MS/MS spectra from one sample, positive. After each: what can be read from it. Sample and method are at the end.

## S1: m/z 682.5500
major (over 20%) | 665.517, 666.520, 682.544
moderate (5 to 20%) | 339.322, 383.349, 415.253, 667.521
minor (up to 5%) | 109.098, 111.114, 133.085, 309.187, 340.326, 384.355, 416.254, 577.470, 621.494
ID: Ion C36H76NO10+, likely [M+NH4]+ of C36H72O10; structure open. Estimated probability 0.84. Observed at 33.0 min.
Peak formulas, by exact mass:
339.322: C22H43O2+
415.253: C18H39O10+
665.517: C36H73O10+ (NH3 lost)
682.544: C36H76NO10+ precursor
Structure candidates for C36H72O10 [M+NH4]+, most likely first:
CCCCCCCCC=CCCCCCCCCOCCOCCOCCOCCOCCOCCOCCOCCOCCO (45%)
CCCCCCCCCCCCCCCCCCCC(=O)OCCOCCOCCOCCOCCOCCOCCOCCO (in silico) (4%)
other (51%)

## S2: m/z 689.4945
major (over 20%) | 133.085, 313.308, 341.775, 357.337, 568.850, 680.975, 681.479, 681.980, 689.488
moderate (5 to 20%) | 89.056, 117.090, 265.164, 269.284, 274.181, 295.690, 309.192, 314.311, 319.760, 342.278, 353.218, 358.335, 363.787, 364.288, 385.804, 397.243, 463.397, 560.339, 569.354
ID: Ion formula probably C36H74KO9+. Observed at 31.6 min.

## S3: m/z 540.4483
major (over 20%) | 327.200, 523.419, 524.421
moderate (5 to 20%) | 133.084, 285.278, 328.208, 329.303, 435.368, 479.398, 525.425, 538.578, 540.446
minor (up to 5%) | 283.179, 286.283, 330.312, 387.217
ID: Tentatively CCCCCCCCCCCCCCOCCOCCOCCOCCOCCOCCOCCO or a related isomer (C28H58O8, [M+NH4]+). Class: Organooxygen compounds. Estimated probability 0.65. Observed at 30.4 min.
Peak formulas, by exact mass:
285.278: C18H37O2+
327.200: C14H31O8+
435.368: C24H51O6+
523.419: C28H59O8+ (NH3 lost)
540.446: C28H62NO8+ precursor
Structure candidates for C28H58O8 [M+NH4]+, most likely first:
CCCCCCCCCCCCCCOCCOCCOCCOCCOCCOCCOCCO (65%)
other (35%)

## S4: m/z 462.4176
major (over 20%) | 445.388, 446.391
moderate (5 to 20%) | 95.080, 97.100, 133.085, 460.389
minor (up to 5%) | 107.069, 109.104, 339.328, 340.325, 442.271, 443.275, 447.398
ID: Ion formula probably C26H56NO5+. Estimated probability 0.57. Observed at 33.3 min.
Peak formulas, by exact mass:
97.100: C7H13+
445.388: C26H53O5+ (NH3 lost)
Structure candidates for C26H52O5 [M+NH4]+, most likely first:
2-[2-[2-(2-octadec-9-enoxyethoxy)ethoxy]ethoxy]ethanol, CCCCCCCCC=CCCCCCCCCOCCOCCOCCOCCO (10%)
other (90%)

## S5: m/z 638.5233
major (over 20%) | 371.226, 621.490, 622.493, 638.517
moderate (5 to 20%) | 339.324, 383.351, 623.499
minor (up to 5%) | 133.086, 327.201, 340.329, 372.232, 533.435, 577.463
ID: Ion C34H72NO9+, likely [M+NH4]+ of C34H68O9; structure open. Estimated probability 0.87. Observed at 33.1 min.
Peak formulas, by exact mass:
339.324: C22H43O2+
371.226: C16H35O9+
533.435: C30H61O7+
621.490: C34H69O9+ (NH3 lost)
638.517: C34H72NO9+ precursor
Structure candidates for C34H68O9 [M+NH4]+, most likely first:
CCCCCCCCC=CCCCCCCCCOCCOCCOCCOCCOCCOCCOCCOCCO (40%)
other (60%)

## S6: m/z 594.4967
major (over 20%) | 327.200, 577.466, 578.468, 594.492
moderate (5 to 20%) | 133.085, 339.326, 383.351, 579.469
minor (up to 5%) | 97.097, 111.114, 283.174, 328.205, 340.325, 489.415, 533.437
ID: Tentatively CCCCCCCCC=CCCCCCCCCOCCOCCOCCOCCOCCOCCOCCO or a related isomer (C32H64O8, [M+NH4]+). Estimated probability 0.56. Observed at 33.2 min.
Peak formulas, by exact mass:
327.200: C14H31O8+
533.437: C30H61O7+ (C2H7NO lost)
577.466: C32H65O8+ (NH3 lost)
594.492: C32H68NO8+ precursor
Structure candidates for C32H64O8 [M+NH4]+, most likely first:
CCCCCCCCC=CCCCCCCCCOCCOCCOCCOCCOCCOCCOCCO (56%)
other (44%)

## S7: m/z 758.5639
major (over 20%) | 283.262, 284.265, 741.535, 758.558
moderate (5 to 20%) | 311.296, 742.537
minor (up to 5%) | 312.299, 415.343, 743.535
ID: Tentatively CCCCCCCCCCCCCCCC(=O)OCCOCCOCCOCCOCCOCCOCCOCCOCCOCCOCCO or a related isomer (C38H76O13, [M+NH4]+). Estimated probability 0.68. Observed at 31.0 min.
Peak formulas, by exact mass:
283.262: C18H35O2+
741.535: C38H77O13+ (NH3 lost)
758.558: C38H80NO13+ precursor
Structure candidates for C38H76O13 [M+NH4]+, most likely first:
CCCCCCCCCCCCCCCC(=O)OCCOCCOCCOCCOCCOCCOCCOCCOCCOCCOCCO (68%)
other (32%)

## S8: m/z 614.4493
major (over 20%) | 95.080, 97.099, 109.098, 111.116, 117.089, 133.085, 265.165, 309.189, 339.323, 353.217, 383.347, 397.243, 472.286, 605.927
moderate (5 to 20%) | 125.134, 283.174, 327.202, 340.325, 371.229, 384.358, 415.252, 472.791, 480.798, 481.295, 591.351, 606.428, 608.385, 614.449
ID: Ion formula probably C30H64NO11+. Estimated probability 0.59. Observed at 32.2 min.
Peak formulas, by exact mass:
97.099: C7H13+
111.116: C8H15+
133.085: C6H13O3+
265.165: C12H25O6+
283.174: C12H27O7+
309.189: C14H29O7+
353.217: C16H33O8+
371.229: C16H35O9+
397.243: C18H37O9+
415.252: C18H39O10+
614.449: C30H64NO11+ precursor

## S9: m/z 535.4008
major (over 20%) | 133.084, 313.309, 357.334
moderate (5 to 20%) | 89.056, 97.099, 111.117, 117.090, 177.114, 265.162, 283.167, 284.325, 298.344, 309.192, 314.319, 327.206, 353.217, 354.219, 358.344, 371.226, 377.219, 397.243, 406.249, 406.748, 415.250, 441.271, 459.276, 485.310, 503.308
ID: Ion formula probably C32H55O6+. Estimated probability 0.60. Observed at 32.2 min.
Peak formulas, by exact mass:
111.117: C8H15+
117.090: C6H13O2+
265.162: C12H25O6+
283.167: C19H23O2+
313.309: C20H41O2+
357.334: C22H45O3+

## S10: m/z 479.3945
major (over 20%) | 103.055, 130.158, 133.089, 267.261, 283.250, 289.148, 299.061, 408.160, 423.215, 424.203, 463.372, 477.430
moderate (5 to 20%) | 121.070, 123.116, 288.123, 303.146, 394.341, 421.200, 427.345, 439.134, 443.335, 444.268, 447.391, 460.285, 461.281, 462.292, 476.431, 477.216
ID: Ion formula probably C26H55O7+. This ion alone may not settle the call. Observed at 30.6 min.

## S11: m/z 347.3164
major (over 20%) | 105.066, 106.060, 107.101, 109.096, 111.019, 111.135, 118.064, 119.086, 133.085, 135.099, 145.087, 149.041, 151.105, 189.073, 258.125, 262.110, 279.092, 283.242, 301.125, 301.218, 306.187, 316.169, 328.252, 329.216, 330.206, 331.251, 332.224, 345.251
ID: Ion formula probably C20H43O4+. This ion alone may not settle the call. Some main peaks are unassigned, so the spectrum may be mixed. Observed at 30.7 min.

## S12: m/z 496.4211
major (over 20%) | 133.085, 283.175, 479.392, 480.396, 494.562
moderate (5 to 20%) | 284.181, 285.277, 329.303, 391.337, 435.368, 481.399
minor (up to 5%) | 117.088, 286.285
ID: Ion C26H58NO7+, likely [M+NH4]+ of C26H54O7; structure open. Class: Organooxygen compounds. Estimated probability 0.75. Observed at 30.5 min.
Peak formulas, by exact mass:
283.175: C12H27O7+
391.337: C22H47O5+
435.368: C24H51O6+ (C2H7NO lost)
479.392: C26H55O7+ (NH3 lost)
Structure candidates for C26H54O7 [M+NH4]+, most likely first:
3,6,9,12,15,18-Hexaoxadotriacontan-1-ol, CCCCCCCCCCCCCCOCCOCCOCCOCCOCCOCCO (48%)
other (52%)

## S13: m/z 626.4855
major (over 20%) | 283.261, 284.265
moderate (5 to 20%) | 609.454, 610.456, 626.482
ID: Likely CCCCCCCCCCCCCCCC(=O)OCCOCCOCCOCCOCCOCCOCCOCCO or a close isomer (C32H64O10, [M+NH4]+). Estimated probability 0.73. Observed at 31.2 min.
Peak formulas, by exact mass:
283.261: C18H35O2+
609.454: C32H65O10+ (NH3 lost)
626.482: C32H68NO10+ precursor
Structure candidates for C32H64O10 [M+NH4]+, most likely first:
CCCCCCCCCCCCCCCC(=O)OCCOCCOCCOCCOCCOCCOCCOCCO (73%)
other (27%)

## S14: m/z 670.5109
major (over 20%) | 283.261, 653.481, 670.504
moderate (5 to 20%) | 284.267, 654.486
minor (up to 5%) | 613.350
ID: Tentatively CCCCCCCCCCCCCCCC(=O)OCCOCCOCCOCCOCCOCCOCCOCCOCCO or a related isomer (C34H68O11, [M+NH4]+). Class: Fatty Acyls. Estimated probability 0.69. Observed at 31.1 min.
Peak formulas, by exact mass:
283.261: C18H35O2+
653.481: C34H69O11+ (NH3 lost)
670.504: C34H72NO11+ precursor
Structure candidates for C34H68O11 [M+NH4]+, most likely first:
CCCCCCCCCCCCCCCC(=O)OCCOCCOCCOCCOCCOCCOCCOCCOCCO (69%)
other (31%)

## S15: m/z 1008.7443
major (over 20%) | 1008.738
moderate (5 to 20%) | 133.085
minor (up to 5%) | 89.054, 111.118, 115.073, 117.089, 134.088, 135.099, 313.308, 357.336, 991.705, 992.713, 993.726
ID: Ion formula probably C50H106NO18+. Estimated probability 0.90. Observed at 32.3 min.
Peak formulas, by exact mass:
133.085: C6H13O3+
313.308: C20H41O2+
357.336: C22H45O3+
991.705: C50H103O18+ (NH3 lost)
992.713: C49H102NO18+ (CH4 lost)
1008.738: C50H106NO18+ precursor

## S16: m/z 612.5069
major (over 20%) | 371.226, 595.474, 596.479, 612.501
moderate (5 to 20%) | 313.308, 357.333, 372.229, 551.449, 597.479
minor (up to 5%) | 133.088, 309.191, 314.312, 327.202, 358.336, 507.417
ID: Tentatively CCCCCCCCCCCCCCCCOCCOCCOCCOCCOCCOCCOCCOCCO or a related isomer (C32H66O9, [M+NH4]+). Class: Organooxygen compounds. Estimated probability 0.58. Observed at 32.9 min.
Peak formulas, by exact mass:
313.308: C20H41O2+
371.226: C16H35O9+
551.449: C30H63O8+ (C2H7NO lost)
595.474: C32H67O9+ (NH3 lost)
612.501: C32H70NO9+ precursor
Structure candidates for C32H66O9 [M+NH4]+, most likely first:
CCCCCCCCCCCCCCCCOCCOCCOCCOCCOCCOCCOCCOCCO (58%)
other (42%)

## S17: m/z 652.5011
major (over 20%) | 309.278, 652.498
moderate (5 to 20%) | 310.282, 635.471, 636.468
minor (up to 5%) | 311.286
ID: Tentatively CCCCCCCCC=CCCCCCCCC(=O)OCCOCCOCCOCCOCCOCCOCCOCCO or a related isomer (C34H66O10, [M+NH4]+). Class: Fatty Acyls. Estimated probability 0.61. Observed at 31.5 min.
Peak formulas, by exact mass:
309.278: C20H37O2+
635.471: C34H67O10+ (NH3 lost)
636.468: C33H66NO10+ (CH4 lost)
652.498: C34H70NO10+ precursor
Structure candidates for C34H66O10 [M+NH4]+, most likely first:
CCCCCCCCC=CCCCCCCCC(=O)OCCOCCOCCOCCOCCOCCOCCOCCO (61%)
other (39%)

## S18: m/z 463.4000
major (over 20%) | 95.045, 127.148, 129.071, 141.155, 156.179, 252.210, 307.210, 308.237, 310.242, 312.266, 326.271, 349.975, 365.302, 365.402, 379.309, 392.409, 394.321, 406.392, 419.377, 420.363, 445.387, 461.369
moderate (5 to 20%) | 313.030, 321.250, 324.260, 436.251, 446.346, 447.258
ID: Composition C26H55O6+; not identified further. This ion alone may not settle the call. Observed at 33.2 min.

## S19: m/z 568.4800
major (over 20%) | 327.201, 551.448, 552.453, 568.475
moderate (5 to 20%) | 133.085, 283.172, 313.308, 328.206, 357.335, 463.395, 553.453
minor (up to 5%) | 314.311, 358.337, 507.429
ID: Tentatively CCCCCCCCCCCCCCCCOCCOCCOCCOCCOCCOCCOCCO or a related isomer (C30H62O8, [M+NH4]+). Class: Organooxygen compounds. Estimated probability 0.52. Observed at 33.0 min.
Peak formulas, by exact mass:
283.172: C12H27O7+
327.201: C14H31O8+
463.395: C26H55O6+
551.448: C30H63O8+ (NH3 lost)
568.475: C30H66NO8+ precursor
Structure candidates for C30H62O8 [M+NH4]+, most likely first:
CCCCCCCCCCCCCCCCOCCOCCOCCOCCOCCOCCOCCO (52%)
CCCCCCCCC(CCCCCC)COCCOCCOCCOCCOCCOCCOCCO (4%)
other (44%)

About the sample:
Mass spectrometer: micrOTOF-Q II
Preparation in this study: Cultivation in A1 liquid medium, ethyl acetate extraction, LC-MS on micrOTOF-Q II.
Run details: material: bacterial culture extract; medium: A1 liquid medium; run type: medium control; method: micrOTOF-Q II; extract: ethyl acetate
Dataset: Marine Bacteria from Sao / Brazil
